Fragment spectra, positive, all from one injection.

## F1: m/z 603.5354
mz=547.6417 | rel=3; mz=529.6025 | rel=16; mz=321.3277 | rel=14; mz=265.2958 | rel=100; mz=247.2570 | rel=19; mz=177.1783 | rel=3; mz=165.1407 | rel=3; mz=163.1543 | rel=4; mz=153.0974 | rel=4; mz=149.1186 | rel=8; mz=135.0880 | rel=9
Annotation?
Ion formula C39H71O4+; adduct and structure open. A better scan would help confirm this. Much of the strong signal is not assigned to this ion. Observed at 1273 s.

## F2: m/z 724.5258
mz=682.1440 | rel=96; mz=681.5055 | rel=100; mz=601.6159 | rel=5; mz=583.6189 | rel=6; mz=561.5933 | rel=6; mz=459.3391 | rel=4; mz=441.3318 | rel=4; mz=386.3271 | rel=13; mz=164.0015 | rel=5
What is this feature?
Ion formula C39H76NNaO7P+; adduct and structure open. A better scan would help confirm this. Observed at 1313 s.

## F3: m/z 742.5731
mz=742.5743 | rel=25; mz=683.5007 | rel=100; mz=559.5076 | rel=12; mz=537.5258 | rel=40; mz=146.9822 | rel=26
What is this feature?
C40H82NNaO7P+; most likely C40H82NO7P as [M+Na]+. No structure assigned. Likely class: Glycerophospholipids. Observed at 1295 s.
Fragment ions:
146.9822 = C2H5NaO4P+
537.5258 = C35H69O3+
683.5007 = C37H73NaO7P+
742.5743 = C40H82NNaO7P+ precursor

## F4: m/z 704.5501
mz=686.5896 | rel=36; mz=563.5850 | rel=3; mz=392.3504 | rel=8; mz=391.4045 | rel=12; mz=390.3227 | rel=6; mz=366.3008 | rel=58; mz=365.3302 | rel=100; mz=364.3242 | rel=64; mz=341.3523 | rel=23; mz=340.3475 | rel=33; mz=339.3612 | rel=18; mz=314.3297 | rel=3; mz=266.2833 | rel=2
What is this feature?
Tentative composition C39H77NO7P+. The selected precursor is its M+2 isotope peak. Observed at 1312 s.

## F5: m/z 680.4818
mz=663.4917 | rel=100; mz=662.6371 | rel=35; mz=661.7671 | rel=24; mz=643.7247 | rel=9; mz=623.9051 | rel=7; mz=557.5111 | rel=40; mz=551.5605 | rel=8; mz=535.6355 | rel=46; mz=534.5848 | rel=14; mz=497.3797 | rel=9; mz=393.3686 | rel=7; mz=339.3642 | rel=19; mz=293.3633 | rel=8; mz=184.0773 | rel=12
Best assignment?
Tentative composition C42H67NO4P+. This ion alone may not settle the call. Much of the strong signal is not assigned to this ion. Observed at 1284 s.

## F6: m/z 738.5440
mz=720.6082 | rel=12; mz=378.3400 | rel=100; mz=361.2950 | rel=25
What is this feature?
Tentative composition C42H77NO7P+. Observed at 1277 s.

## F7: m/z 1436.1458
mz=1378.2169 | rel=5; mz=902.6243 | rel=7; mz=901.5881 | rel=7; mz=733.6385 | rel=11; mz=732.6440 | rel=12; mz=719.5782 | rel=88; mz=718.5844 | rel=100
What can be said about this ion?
Tentative composition C80H161N2O14P2+. This ion alone may not settle the call. Much of the strong signal is not assigned to this ion. Observed at 1283 s.

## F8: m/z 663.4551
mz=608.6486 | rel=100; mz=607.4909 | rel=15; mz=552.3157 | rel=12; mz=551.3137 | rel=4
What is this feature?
Ion formula C42H64O4P+; adduct and structure open. A better scan would help confirm this. Much of the strong signal is not assigned to this ion. Observed at 1280 s.

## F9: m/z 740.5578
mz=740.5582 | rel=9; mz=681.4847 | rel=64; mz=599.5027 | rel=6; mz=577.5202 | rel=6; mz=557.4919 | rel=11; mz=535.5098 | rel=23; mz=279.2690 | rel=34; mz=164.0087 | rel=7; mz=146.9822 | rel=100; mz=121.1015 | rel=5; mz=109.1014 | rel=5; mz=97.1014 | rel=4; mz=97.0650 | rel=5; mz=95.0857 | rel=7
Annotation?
C40H80NNaO7P+; most likely C40H80NO7P as [M+Na]+. No structure assigned. Likely class: Glycerophospholipids. Observed at 1282 s.
Fragment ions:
95.0857 = C7H11+
97.0650 = C6H9O+
97.1014 = C7H13+
109.1014 = C8H13+
121.1015 = C9H13+
146.9822 = C2H5NaO4P+
164.0087 = C2H8NNaO4P+
279.2690 = C19H35O+
535.5098 = C35H67O3+
577.5202 = C37H69O4+
681.4847 = C37H71NaO7P+
740.5582 = C40H80NNaO7P+ precursor

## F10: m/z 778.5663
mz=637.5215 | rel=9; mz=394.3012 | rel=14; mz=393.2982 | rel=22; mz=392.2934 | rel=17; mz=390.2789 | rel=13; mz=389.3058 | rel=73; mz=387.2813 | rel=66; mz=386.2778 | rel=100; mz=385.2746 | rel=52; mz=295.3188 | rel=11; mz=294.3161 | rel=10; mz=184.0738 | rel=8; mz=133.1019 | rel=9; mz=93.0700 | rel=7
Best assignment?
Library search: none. No formula scored well. Fragments with one fitting formula: 133.1019 C10H13+, 93.0700 C7H9+. Observed at 1299 s.

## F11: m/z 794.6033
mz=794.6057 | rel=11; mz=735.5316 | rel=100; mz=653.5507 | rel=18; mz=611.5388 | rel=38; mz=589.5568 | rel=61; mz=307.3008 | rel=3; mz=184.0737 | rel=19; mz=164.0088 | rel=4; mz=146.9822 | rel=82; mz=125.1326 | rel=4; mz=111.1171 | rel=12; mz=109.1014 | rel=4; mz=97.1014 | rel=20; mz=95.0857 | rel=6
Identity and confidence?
A weak lead: PC O-36:2, C44H86NO7P, [M+Na]+. Observed at 1311 s.
Fragment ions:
95.0857 = C7H11+
97.1014 = C7H13+
109.1014 = C8H13+
111.1171 = C8H15+
125.1326 = C9H17+
146.9822 = C2H5NaO4P+
164.0088 = C2H8NNaO4P+
589.5568 = C39H73O3+
611.5388 = C39H72NaO3+
735.5316 = C41H77NaO7P+
794.6057 = C44H86NNaO7P+ precursor

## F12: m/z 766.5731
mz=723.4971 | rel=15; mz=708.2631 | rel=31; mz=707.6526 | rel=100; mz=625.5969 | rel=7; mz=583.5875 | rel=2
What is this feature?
Tentative composition C44H81NO7P+. A better scan would help confirm this. Much of the strong signal is not assigned to this ion. Observed at 1287 s.

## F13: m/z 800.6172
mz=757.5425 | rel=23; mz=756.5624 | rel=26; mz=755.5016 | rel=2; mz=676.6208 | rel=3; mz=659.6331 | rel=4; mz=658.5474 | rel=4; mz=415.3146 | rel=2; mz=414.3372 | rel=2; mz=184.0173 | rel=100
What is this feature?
Tentative composition C45H87NO8P+. Observed at 1303 s.

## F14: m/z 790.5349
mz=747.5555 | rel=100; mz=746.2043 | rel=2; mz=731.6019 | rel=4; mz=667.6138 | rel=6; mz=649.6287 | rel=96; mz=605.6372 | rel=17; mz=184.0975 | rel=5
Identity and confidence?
Tentative composition C43H78NNaO8P+. A better scan would help confirm this. Much of the strong signal is not assigned to this ion. Observed at 1277 s.

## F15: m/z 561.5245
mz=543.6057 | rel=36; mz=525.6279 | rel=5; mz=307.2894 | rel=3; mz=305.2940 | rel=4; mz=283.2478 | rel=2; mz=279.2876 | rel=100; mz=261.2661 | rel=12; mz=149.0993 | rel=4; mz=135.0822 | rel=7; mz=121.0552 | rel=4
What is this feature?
Tentative composition C37H69O3+. A better scan would help confirm this. Much of the strong signal is not assigned to this ion. Observed at 1314 s.

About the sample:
Sample origin: Homo sapiens
Mass spectrometer: LTQ Orbitrap Velos
Strain: HEK293T
Material: cells
Treatment: viral protein NSP4 plasmid
Time: 48 h
Title: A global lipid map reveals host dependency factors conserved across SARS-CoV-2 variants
